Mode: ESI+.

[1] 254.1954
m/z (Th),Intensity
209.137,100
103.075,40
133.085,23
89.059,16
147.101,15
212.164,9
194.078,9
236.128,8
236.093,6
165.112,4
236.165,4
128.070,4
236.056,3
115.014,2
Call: Likely formula C11H24O5 ([M+NH4]+, ion C11H28NO5+). Retention 153 s.
Ranked candidates for C11H24O5 [M+NH4]+: 1-[2-[2-(2-ethoxyethoxy)ethoxy]ethoxy]-2-methoxyethane, CCOCCOCCOCCOCCOC 0.21 | something else 0.79
Assigned peaks: m/z 89.059 C4H9O2+ | m/z 103.075 C5H11O2+ | m/z 133.085 C6H13O3+ | m/z 165.112 C7H17O4+ loss of C4H11NO | m/z 209.137 C9H21O5+ loss of C2H7N

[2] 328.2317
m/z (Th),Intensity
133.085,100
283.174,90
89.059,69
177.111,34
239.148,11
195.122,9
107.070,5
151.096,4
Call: Tentatively CCOCCOCCOCCOCCOCCOCCO (C14H30O7, [M+NH4]+). Retention 157 s.
Ranked candidates for C14H30O7 [M+NH4]+: CCOCCOCCOCCOCCOCCOCCO 0.63 | something else 0.37
Assigned peaks: m/z 89.059 C4H9O2+ | m/z 107.070 C4H11O3+ | m/z 133.085 C6H13O3+ | m/z 151.096 C6H15O4+ | m/z 177.111 C8H17O4+ | m/z 195.122 C8H19O5+ | m/z 239.148 C10H23O6+ loss of C4H11NO | m/z 283.174 C12H27O7+ loss of C2H7N

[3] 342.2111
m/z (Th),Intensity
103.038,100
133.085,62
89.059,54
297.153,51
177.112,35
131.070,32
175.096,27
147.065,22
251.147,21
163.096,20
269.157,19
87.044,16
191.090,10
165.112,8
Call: [M+NH4]+ of C14H28O8; a weak lead is CCOC(=O)COCCOCCOCCOCCOCCO or something close to it. Retention 161 s.
Ranked candidates for C14H28O8 [M+NH4]+: CCOC(=O)COCCOCCOCCOCCOCCO 0.42 | something else 0.58
Assigned peaks: m/z 87.044 C4H7O2+ | m/z 89.059 C4H9O2+ | m/z 103.038 C4H7O3+ | m/z 131.070 C6H11O3+ | m/z 133.085 C6H13O3+ | m/z 147.065 C6H11O4+ | m/z 163.096 C7H15O4+ | m/z 165.112 C7H17O4+ | m/z 175.096 C8H15O4+ | m/z 177.112 C8H17O4+ | m/z 251.147 C11H23O6+ loss of C3H9NO2 | m/z 297.153 C12H25O8+ loss of C2H7N

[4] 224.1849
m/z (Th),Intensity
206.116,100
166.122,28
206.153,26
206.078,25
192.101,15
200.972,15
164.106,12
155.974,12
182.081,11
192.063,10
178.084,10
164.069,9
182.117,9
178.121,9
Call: Unassigned. Retention 162 s.

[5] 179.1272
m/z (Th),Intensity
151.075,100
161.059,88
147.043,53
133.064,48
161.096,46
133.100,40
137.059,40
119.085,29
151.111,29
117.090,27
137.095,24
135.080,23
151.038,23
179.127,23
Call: Composition C8H19O4+; not identified further. Retention 163 s.

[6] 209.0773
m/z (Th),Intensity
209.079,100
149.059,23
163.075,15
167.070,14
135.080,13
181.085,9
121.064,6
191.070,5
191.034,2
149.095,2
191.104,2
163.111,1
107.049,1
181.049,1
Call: Likely formula C11H12O4 ([M+H]+, ion C11H13O4+). Retention 167 s.
Assigned peaks: m/z 107.049 C7H7O+ | m/z 121.064 C8H9O+ loss of C3H4O3 | m/z 135.080 C9H11O+ loss of C2H2O3 | m/z 149.059 C9H9O2+ loss of C2H4O2 | m/z 163.075 C10H11O2+ loss of CH2O2 | m/z 167.070 C9H11O3+ loss of C2H2O | m/z 181.049 C9H9O4+ loss of C2H4 | m/z 181.085 C10H13O3+ loss of CO | m/z 191.070 C11H11O3+ loss of H2O | m/z 209.079 C11H13O4+ (precursor)

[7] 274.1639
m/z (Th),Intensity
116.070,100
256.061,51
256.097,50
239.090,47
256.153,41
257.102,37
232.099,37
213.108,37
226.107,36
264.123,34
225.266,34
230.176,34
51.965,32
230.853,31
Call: Tentative composition C13H24NO5+. Retention 174 s.

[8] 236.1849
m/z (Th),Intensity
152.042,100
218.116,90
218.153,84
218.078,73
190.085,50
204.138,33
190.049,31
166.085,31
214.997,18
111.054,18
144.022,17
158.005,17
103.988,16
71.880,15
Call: Tentative composition C11H26NO4+. This ion alone may not settle the call. Retention 175 s.

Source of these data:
Source given for the study: environmental samples
Instrument: LTQ Orbitrap Elite
Material: sea spray aerosol on filter
Title: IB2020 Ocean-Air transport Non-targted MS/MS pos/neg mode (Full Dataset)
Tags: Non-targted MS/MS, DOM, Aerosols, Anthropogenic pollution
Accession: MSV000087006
